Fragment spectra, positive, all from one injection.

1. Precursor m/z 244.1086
strong (>30%): 130.0650 [C9H8N+]
medium (5-30%): 109.0739 [C6H9N2+] 116.0000 120.0778 120.9999 131.0667 133.9818 147.1129 151.0910 155.0725 165.0700 169.0881 177.0547 212.0818 [C12H10N3O+ (loss of CH4O)] 216.1103 [C12H14N3O+ (loss of CO)] 226.2259 227.1728 227.9293
Identity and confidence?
Tentative composition C13H14N3O2+. A better scan would help confirm this. (p = 0.73). Elutes at 137 s.

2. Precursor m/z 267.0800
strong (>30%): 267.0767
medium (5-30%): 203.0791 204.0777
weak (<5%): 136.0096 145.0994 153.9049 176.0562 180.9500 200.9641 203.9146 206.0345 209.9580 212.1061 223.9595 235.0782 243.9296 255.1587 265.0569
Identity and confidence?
Tentative composition C10H16N2NaO3S+. A better scan would help confirm this. Elutes at 38 s.

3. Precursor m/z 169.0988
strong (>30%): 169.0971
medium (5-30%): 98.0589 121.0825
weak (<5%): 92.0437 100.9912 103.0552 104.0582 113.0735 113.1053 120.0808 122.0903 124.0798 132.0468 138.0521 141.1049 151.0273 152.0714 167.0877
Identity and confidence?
Tentative composition C8H13N2O2+. A better scan would help confirm this. Elutes at 38 s.

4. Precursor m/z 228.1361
strong (>30%): 141.1012 [C7H13N2O+ (loss of C3H5NO2)] 169.0977 [C8H13N2O2+ (loss of C2H5NO)] 211.1068 [C10H15N2O3+ (loss of NH3)]
medium (5-30%): 96.0792 [C6H10N+] 113.0346 [C4H5N2O2+] 113.1065 [C6H13N2+] 142.1036 143.9510 145.9301 163.9366 212.1084
weak (<5%): 128.9482 139.1470 142.9428 161.9677 162.0032 186.9992 209.1486
Best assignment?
Likely formula C10H17N3O3 ([M+H]+, ion C10H18N3O3+). Likely class: Carboxylic acids and derivatives. (p = 0.89). Elutes at 53 s.
Possible structures for C10H17N3O3 [M+H]+ (probability): 0.21 CC(C)CC1NC(=O)C(CC(N)=O)NC1=O | 0.09 Cordycedipeptide A, CCC(C)C1NC(=O)C(CC(N)=O)NC1=O | 0.70 something else

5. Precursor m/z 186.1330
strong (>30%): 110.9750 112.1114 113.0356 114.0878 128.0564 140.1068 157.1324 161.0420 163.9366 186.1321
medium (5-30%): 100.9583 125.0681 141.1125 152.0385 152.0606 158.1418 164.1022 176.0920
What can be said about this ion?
Tentative composition C9H17N2O2+. What was isolated is the M+1 isotope of that ion. Elutes at 143 s.

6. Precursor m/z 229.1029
strong (>30%): 181.0972 [C9H13N2O2+ (loss of CH4S)]
medium (5-30%): 125.0708 [C6H9N2O+] 153.1023 [C8H13N2O+ (loss of C2H4OS)] 182.1000 229.1009 [C10H17N2O2S+ precursor]
What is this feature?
Tentatively cyclo(methionylpropyl), CSCCC1NC(=O)C2CCCN2C1=O or a related isomer (C10H16N2O2S, [M+H]+). (p = 0.60). Elutes at 157 s.
Possible structures for C10H16N2O2S [M+H]+ (probability): 0.60 cyclo(methionylpropyl), CSCCC1NC(=O)C2CCCN2C1=O | 0.40 something else

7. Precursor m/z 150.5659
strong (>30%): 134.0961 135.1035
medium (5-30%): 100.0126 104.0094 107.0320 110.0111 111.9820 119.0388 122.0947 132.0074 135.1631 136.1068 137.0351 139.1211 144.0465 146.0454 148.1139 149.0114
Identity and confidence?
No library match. No confident formula. Elutes at 157 s.

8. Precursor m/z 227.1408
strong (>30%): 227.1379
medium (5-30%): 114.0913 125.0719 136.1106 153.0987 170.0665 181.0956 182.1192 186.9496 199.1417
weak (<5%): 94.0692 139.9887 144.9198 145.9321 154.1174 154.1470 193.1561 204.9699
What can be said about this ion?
The ion is C11H19N2O3+. A better scan would help confirm this. Elutes at 138 s.

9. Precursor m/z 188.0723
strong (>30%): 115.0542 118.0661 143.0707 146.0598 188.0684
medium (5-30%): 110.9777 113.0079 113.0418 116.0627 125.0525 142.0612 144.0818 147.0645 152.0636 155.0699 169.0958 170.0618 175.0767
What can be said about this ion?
The ion is C11H10NO2+. Elutes at 70 s.

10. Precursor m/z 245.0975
strong (>30%): 141.0663 [C6H9N2O2+] 197.0911 [C9H13N2O3+ (loss of CH4S)]
medium (5-30%): 100.0425 113.0695 [C5H9N2O+] 120.0800 [C8H10N+] 129.0612 142.9927 151.0508 [C7H7N2O2+ (loss of C3H10OS)] 160.9082 165.0392 167.0781 169.0926 189.1307 198.0935 199.0409 [C9H11O3S+ (loss of CH6N2)] 226.0821 227.1247 243.1004
What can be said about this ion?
Tentatively CSCCC1NC(=O)C2CC(O)CN2C1=O or a related isomer (C10H16N2O3S, [M+H]+). A better scan would help confirm this. (p = 0.54). Elutes at 74 s.
Possible structures for C10H16N2O3S [M+H]+ (probability): 0.54 CSCCC1NC(=O)C2CC(O)CN2C1=O | 0.46 something else

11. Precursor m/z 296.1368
strong (>30%): 164.0927 [C7H10N5+]
medium (5-30%): 111.0867 146.0334 [C7H4N3O+] 165.0966 167.1475 183.8771 186.9719 191.0376 196.0377 227.0673 232.9319 240.2232 257.2438 258.9365 273.0714 274.1178 280.2641 296.1348 [C12H18N5O4+ precursor]
What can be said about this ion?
Tentatively n6-ethyladenosine, CCNc1ncnc2c1ncn2C1OC(CO)C(O)C1O or a related isomer (C12H17N5O4, [M+H]+). A better scan would help confirm this. (p = 0.50). Elutes at 75 s.
Possible structures for C12H17N5O4 [M+H]+ (probability): 0.15 N6,N6-Dimethyladenosine, CN(C)c1ncnc2c1ncn2C1OC(CO)C(O)C1O | 0.05 n6-ethyladenosine, CCNc1ncnc2c1ncn2C1OC(CO)C(O)C1O | 0.03 CCn1cnc2c(ncn2C2OC(CO)C(O)C2O)c1=N | 0.77 something else

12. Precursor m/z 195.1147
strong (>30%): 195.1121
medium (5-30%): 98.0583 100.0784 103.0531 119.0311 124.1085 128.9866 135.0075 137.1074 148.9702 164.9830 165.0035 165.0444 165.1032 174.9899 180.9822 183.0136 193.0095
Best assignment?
Tentative composition C10H15N2O2+. A better scan would help confirm this. Elutes at 58 s.

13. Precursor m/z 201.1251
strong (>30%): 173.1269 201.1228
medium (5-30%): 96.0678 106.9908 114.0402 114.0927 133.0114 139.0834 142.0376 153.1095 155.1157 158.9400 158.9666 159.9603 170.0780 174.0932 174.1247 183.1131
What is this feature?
Tentative composition C9H17N2O3+. A better scan would help confirm this. Elutes at 46 s.

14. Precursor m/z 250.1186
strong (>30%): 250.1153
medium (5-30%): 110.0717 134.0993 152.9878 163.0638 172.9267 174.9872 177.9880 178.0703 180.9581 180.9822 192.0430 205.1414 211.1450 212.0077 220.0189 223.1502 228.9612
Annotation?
The ion is C10H17N3NaO3+. This ion alone may not settle the call. Elutes at 53 s.

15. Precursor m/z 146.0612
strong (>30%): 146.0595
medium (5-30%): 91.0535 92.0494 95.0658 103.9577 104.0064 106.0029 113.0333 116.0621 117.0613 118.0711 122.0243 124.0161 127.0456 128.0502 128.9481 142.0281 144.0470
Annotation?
The ion is C9H8NO+. A better scan would help confirm this. Elutes at 87 s.

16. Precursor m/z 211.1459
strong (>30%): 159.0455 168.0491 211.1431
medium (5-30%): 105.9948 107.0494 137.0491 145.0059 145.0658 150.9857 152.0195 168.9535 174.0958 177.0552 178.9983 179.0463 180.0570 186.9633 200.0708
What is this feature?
Tentative composition C11H19N2O2+. A better scan would help confirm this. Much of the strong signal is not assigned to this ion. Elutes at 122 s.

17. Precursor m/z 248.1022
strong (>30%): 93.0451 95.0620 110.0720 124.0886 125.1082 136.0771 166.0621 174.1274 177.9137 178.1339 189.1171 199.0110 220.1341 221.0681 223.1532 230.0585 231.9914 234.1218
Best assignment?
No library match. No confident formula. Low-mass fragments fit 125.1082 C7H13N2+, 95.0620 C5H7N2+. Elutes at 34 s.

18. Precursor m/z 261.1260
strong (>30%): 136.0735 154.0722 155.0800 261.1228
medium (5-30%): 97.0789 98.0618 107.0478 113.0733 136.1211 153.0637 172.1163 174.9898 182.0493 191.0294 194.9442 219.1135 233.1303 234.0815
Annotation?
Tentatively cyclo(tyrosyl-prolyl), O=C1NC(Cc2ccc(O)cc2)C(=O)N2CCCC12 or a related isomer (C14H16N2O3, [M+H]+). Elutes at 103 s.

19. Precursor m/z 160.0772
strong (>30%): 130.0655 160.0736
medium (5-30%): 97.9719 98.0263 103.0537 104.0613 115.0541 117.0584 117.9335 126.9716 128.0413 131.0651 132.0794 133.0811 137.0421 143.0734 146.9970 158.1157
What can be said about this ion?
Tentative composition C10H10NO+. Elutes at 36 s.

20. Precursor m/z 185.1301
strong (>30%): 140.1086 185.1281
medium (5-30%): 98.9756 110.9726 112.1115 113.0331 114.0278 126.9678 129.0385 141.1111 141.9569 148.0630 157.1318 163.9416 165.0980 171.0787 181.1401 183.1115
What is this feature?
The ion is C9H17N2O2+. A better scan would help confirm this. Elutes at 145 s.

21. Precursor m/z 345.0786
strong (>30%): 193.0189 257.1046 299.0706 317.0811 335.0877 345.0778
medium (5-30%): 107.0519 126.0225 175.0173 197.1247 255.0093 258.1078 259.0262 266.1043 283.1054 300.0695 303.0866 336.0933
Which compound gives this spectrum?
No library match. No confident formula. Precursor loses CO to 317.0811, CH2O2 to 299.0706. Elutes at 115 s.

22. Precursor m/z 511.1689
strong (>30%): 267.0772
medium (5-30%): 177.0017 203.0802 268.0795 269.0724 344.0191 [C11H15NNaO6S2+]
weak (<5%): 127.8950 137.0585 169.0965 176.0529 204.0836 205.0844 251.0806 252.0497 253.0568 288.0538 315.8967 463.3006
Identity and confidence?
Tentative composition C20H32N4NaO6S2+. A better scan would help confirm this. (p = 0.85). Elutes at 42 s.

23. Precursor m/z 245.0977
strong (>30%): 181.0963 [C9H13N2O2+ (loss of CH4OS)]
medium (5-30%): 120.0799 [C8H10N+] 125.0713 [C6H9N2O+] 128.1441 153.0999 166.0878 182.0967 235.0776 237.0658 245.0955 [C10H17N2O3S+ precursor]
weak (<5%): 127.0523 [C10H7+] 130.9651 153.0690 [C4H13N2O2S+ (loss of C6H4O)] 167.0918 183.1007 185.9501 205.0136 207.1417
Which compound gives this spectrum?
Likely formula C10H16N2O3S ([M+H]+, ion C10H17N2O3S+). A better scan would help confirm this. (p = 0.78). Elutes at 39 s.
Possible structures for C10H16N2O3S [M+H]+ (probability): 0.15 Cyclo(L-Pro-OMet), C[S+]([O-])CCC1NC(=O)C2CCCN2C1=O | 0.85 something else

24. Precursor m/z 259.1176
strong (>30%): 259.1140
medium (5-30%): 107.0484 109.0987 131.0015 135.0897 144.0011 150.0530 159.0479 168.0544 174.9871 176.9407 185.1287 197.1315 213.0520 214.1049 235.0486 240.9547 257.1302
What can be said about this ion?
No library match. No confident formula. Precursor loses C3H9NO2 to 168.0544. Elutes at 144 s.

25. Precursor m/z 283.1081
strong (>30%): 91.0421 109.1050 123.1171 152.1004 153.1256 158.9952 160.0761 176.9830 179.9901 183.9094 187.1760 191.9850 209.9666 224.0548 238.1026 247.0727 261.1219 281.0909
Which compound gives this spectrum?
Tentative composition C14H16N2NaO3+. This ion alone may not settle the call. Elutes at 106 s.

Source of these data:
Organism or sample type: Veillonella oral taxon 158
Instrument: maXis
Preparation in this study: Biofilm ethyl acetate extraction, then acetonitrile/methanol; UHPLC Kinetex C18 with maXis qTOF, positive ESI, m/z 100-2000, data-dependent MS/MS.
Material: biofilm extract
Title: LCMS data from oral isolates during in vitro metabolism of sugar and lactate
Tags: oral bacteria
Accession: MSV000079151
